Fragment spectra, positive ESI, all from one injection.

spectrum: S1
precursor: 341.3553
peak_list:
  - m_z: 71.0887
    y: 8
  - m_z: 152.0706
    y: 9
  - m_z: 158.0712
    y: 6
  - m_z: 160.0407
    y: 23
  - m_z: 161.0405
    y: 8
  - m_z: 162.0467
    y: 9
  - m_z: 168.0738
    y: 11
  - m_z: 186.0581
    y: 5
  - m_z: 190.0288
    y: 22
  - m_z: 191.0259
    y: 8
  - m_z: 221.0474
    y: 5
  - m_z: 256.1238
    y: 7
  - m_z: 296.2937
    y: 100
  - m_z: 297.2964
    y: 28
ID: Likely formula C21H44N2O ([M+H]+, ion C21H45N2O+). A better scan would help confirm this. Elutes at 283 s.
Peaks: 296.2937 = C19H38NO+
Possible structures for C21H44N2O [M+H]+ (probability): N-[3-(dimethylamino)propyl]hexadecanamide, CCCCCCCCCCCCCCCC(=O)NCCCN(C)C: 0.34; N-[2-(dimethylamino)ethyl]-N-methylhexadecanamide, CCCCCCCCCCCCCCCC(=O)N(C)CCN(C)C: 0.04; N-[2-(dimethylamino)ethyl]heptadecanamide, CCCCCCCCCCCCCCCCC(=O)NCCN(C)C: 0.04; other: 0.58

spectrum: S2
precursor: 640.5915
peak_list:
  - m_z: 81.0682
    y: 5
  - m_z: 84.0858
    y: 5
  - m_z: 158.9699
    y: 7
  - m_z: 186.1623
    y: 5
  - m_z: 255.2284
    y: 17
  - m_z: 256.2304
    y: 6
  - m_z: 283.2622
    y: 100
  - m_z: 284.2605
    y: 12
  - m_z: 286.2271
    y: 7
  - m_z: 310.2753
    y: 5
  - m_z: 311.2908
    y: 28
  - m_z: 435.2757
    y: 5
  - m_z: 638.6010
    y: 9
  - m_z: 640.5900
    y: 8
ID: Ion formula probably C39H78NO5+. Elutes at 503 s.
Peaks: 640.5900 = precursor; 311.2908 = C20H39O2+; 310.2753 = C19H36NO2+; 284.2605 = C17H34NO2+; 283.2622 = C18H35O2+; 81.0682 = C6H9+

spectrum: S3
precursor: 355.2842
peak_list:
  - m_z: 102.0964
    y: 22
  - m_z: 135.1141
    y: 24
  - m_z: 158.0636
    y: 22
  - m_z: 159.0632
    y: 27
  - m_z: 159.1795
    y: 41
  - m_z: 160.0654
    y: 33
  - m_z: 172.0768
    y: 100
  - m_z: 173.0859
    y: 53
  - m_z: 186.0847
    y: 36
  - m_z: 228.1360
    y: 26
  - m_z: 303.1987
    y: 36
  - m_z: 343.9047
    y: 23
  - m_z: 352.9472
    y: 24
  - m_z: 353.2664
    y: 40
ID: Ion formula probably C24H36NO+. What was isolated is the M+1 isotope of that ion. Elutes at 341 s.

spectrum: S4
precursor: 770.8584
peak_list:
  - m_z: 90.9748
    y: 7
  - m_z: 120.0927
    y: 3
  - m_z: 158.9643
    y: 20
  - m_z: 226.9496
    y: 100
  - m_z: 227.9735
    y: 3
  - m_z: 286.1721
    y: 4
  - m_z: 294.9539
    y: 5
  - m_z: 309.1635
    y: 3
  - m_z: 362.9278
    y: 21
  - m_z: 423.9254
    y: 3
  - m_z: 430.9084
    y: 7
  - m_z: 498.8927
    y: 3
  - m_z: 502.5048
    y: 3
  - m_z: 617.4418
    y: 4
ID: Reads as salt cluster ion (C11H7O18F6Na10+). A better scan would help confirm this. Elutes at 507 s.

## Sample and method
Source: Pseudomonas aeruginosa
Mass spectrometer: microTOF LC
This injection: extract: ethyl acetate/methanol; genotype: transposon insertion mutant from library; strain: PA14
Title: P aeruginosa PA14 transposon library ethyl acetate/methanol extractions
